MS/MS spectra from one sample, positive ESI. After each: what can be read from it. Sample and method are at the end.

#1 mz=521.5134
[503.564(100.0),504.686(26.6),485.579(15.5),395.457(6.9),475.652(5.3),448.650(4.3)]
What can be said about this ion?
Likely inorganic or metal-containing ion. (p = 0.65). It comes off at 2460 s.

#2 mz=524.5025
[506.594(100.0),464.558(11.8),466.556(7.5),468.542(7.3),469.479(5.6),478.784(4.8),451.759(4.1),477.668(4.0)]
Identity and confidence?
Tentative composition C33H66NO3+. This scan alone may not settle the call. It comes off at 2466 s.

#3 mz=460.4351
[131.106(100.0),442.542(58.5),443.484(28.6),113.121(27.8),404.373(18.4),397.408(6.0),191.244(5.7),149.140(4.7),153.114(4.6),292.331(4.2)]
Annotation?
A weak lead: MG 24:0, C27H54O4, [M+NH4]+. (p = 0.51). It comes off at 2468 s.
Assigned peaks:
m/z 131.106 C7H15O2+
m/z 404.373 C23H50NO4+ (loss of C4H8)

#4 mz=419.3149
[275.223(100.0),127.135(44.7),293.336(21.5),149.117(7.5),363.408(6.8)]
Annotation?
Tentatively Diisononyl phthalate, CC(C)CCCCCCOC(=O)c1ccccc1C(=O)OCCCCCCC(C)C or a related isomer (C26H42O4, [M+H]+). This scan alone may not settle the call. (p = 0.58). It comes off at 2481 s.
Assigned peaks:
m/z 149.117 C7H17O3+
m/z 275.223 C15H31O4+ (loss of C11H12)
Chance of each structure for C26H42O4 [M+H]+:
Diisononyl phthalate, CC(C)CCCCCCOC(=O)c1ccccc1C(=O)OCCCCCCC(C)C: 0.58
Octyl decyl phthalate, CCCCCCCCCCOC(=O)c1ccccc1C(=O)OCCCCCCCC: 0.03
Dinonyl phthalate, CCCCCCCCCOC(=O)c1ccccc1C(=O)OCCCCCCCCC: 0.03
other: 0.36

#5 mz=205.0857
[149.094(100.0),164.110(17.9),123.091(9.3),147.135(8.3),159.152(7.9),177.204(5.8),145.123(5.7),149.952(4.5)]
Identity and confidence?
Tentative composition C12H13O3+. This scan alone may not settle the call. Much of the strong signal is not assigned to this ion. It comes off at 2483 s.

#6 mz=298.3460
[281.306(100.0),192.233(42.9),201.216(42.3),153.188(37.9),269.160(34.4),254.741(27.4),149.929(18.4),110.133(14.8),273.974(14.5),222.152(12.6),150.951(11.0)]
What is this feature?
Tentative composition C20H44N+. Much of the strong signal is not assigned to this ion. It comes off at 2489 s.

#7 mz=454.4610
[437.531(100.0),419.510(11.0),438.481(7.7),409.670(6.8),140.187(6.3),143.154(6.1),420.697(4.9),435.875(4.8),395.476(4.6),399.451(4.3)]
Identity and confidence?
Tentative composition C29H60NO2+. Another ion of the same compound would help confirm this. Much of the strong signal is not assigned to this ion. It comes off at 2493 s.

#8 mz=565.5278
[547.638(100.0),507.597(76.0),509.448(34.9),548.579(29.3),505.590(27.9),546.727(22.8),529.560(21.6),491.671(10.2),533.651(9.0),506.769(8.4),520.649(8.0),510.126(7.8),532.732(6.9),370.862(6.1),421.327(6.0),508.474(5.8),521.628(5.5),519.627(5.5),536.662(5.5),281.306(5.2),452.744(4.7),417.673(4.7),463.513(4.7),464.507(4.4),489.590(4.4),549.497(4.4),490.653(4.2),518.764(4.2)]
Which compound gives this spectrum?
Likely inorganic or metal-containing ion. (p = 0.65). It comes off at 2500 s.

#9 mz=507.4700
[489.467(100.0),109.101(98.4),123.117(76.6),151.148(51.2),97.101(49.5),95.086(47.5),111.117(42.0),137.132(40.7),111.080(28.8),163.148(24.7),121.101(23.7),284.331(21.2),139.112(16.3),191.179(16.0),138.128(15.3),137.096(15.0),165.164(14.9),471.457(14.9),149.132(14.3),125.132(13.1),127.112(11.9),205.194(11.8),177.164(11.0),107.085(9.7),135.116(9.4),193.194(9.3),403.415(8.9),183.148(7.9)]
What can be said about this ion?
By mass alone: 165.164 C12H21+, 163.148 C12H19+, 151.148 C11H19+, 149.132 C11H17+, 138.128 C9H16N+, 137.132 C10H17+, 135.116 C10H15+, 125.132 C9H17+, 123.117 C9H15+, 121.101 C9H13+, 111.117 C8H15+, 109.101 C8H13+, 107.085 C8H11+, 97.101 C7H13+, 95.086 C7H11+. It comes off at 2504 s.

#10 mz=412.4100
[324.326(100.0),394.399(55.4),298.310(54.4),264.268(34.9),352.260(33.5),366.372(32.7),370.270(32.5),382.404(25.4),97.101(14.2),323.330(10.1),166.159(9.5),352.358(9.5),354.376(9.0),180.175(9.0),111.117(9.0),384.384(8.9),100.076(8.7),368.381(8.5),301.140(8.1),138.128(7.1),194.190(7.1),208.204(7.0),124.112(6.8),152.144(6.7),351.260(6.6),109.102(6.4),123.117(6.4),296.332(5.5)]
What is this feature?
Mass differences fit H2O to 394.399. By mass alone: 166.159 C11H20N+, 152.144 C10H18N+, 138.128 C9H16N+, 124.112 C8H14N+, 123.117 C9H15+, 111.117 C8H15+, 109.102 C8H13+, 97.101 C7H13+. It comes off at 2509 s.

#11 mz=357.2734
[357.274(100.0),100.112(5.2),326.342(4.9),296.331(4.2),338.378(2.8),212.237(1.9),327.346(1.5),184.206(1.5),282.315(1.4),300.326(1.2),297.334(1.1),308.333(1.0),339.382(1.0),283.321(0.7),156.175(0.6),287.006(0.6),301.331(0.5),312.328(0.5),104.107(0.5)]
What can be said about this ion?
By mass alone: 156.175 C10H22N+, 104.107 C5H14NO+, 100.112 C6H14N+. It comes off at 2518 s.

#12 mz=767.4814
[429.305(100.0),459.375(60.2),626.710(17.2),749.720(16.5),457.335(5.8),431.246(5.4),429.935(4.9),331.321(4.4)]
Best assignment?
The ion is C40H73NaO10P+. This scan alone may not settle the call. It comes off at 2522 s.

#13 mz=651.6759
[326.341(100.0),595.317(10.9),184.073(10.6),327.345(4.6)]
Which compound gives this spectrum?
Tentative composition C42H87N2O2+. (p = 0.70). It comes off at 2530 s.
Assigned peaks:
m/z 326.341 C21H44NO+

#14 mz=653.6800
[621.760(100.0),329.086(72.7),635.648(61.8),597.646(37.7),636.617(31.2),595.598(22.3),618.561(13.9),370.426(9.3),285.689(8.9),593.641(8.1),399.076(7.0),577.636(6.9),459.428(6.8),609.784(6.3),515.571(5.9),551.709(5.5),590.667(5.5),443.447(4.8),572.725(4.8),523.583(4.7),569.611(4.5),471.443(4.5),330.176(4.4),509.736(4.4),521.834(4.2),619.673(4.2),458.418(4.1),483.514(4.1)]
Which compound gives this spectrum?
Likely inorganic or metal-containing ion. (p = 0.65). It comes off at 2537 s.

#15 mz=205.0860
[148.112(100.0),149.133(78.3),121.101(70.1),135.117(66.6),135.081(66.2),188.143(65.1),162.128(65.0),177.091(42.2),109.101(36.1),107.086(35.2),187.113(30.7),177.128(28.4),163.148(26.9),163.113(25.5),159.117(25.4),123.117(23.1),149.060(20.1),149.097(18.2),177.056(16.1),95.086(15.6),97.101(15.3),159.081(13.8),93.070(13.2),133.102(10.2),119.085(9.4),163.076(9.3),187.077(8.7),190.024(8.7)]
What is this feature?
The ion is C12H13O3+. It comes off at 2562 s.

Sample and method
Species: Homo sapiens
MS platform: LTQ Orbitrap Velos
Sample metadata: method: lipidomics LC-MS/MS positive mode, HSS T3 column, LTQ Orbitrap Velos; material: primary human airway epithelial cells; treatment: icMERS-CoV infection; time: 12 h
Study: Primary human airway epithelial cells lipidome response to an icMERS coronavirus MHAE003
